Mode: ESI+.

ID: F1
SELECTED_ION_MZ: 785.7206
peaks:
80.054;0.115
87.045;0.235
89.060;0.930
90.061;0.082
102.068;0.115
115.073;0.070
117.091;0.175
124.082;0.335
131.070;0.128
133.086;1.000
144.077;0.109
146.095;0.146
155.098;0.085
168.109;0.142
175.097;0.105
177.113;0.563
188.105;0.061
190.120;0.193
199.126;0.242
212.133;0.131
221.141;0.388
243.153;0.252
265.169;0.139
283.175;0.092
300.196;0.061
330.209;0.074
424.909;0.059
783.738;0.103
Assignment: Low-mass fragments fit 89.060 C4H9O2+, 87.045 C4H7O2+. Possible markers: 89.060 (polyethylene glycol unit). Formula: undetermined. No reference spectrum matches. RT = 4.2 min

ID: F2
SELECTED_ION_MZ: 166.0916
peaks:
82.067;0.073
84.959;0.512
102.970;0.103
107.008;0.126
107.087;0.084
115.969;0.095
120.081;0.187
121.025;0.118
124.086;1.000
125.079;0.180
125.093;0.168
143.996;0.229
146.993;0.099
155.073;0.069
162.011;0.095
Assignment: Formula: undetermined. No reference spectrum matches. RT = 5.7 min

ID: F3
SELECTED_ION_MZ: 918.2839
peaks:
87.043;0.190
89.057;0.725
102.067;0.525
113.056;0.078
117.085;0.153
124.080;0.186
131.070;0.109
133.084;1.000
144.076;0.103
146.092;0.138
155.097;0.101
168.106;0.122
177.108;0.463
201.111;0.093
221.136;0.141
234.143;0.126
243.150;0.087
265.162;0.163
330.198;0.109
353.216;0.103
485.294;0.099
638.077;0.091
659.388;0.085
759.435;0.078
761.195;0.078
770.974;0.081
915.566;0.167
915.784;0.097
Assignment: Low-mass fragments fit 146.092 C5H12N3O2+, 87.043 C4H7O2+. Formula: undetermined. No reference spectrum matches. RT = 4.3 min

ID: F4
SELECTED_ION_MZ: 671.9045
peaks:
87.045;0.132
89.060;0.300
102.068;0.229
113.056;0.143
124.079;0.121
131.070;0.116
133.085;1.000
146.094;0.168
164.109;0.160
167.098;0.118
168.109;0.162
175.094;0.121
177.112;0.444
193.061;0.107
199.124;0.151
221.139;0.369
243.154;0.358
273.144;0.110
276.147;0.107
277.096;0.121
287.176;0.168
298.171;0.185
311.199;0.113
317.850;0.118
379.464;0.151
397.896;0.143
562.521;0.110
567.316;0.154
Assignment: Low-mass fragments fit 89.060 C4H9O2+, 87.045 C4H7O2+. Possible markers: 89.060 (polyethylene glycol unit). Formula: undetermined. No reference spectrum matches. RT = 4.1 min

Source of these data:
Organism or sample type: Homo sapiens
Acquired on: impact
Sample metadata: material: feces; time: day 0; method: C18 reverse phase, ESI positive, Maxis Impact HD; extract: ethanol-water (9:1); clinical group: healthy
Study: Malawi Legume Study
Tags: Stool, metabolomics
